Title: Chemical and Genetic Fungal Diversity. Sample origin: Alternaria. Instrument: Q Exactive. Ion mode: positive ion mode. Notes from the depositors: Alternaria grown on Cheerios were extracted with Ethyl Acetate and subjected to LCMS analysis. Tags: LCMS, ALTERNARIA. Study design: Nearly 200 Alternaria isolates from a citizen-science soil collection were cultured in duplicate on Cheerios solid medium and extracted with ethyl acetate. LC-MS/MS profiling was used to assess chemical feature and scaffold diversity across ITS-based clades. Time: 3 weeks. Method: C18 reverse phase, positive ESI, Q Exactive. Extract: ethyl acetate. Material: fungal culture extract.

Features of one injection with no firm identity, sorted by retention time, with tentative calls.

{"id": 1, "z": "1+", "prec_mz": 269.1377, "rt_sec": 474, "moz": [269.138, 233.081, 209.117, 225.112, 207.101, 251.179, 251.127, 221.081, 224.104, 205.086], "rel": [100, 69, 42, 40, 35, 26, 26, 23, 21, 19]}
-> Ion C14H21O5+, likely [M+H]+ of C14H20O5; structure open. (p = 0.91).
Peaks:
205.086: C12H13O3+
207.101: C12H15O3+
209.117: C12H17O3+
221.081: C12H13O4+
224.104: C12H16O4+•
225.112: C12H17O4+
251.127: C14H19O4+
269.138: precursor
Chance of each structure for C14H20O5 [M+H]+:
COc1cc(C(C)=CC(C)(O)C(C)O)oc(=O)c1C: 0.10
Chenopodolan A, COC1=C(C)OC2OC(C)=CC(C(C)(O)C(C)O)=C12: 0.05
something else: 0.85

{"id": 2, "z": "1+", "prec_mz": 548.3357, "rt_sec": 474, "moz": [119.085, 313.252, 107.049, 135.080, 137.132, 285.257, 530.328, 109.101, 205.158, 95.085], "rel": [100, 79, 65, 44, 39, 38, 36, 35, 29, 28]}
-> Tentative composition C34H46NO5+. Another ion of the same compound would help confirm this. (p = 0.88).
Peaks:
95.085: C7H11+
107.049: C7H7O+
109.101: C8H13+
119.085: C9H11+
135.080: C9H11O+
137.132: C10H17+
205.158: C14H21O+
285.257: C21H33+
313.252: C22H33O+

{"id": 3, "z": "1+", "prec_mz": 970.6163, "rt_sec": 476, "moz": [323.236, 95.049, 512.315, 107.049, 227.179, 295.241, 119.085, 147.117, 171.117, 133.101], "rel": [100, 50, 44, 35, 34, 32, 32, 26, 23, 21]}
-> By mass alone: 171.117 C13H15+, 147.117 C11H15+, 133.101 C10H13+, 119.085 C9H11+, 107.049 C7H7O+, 95.049 C6H7O+.
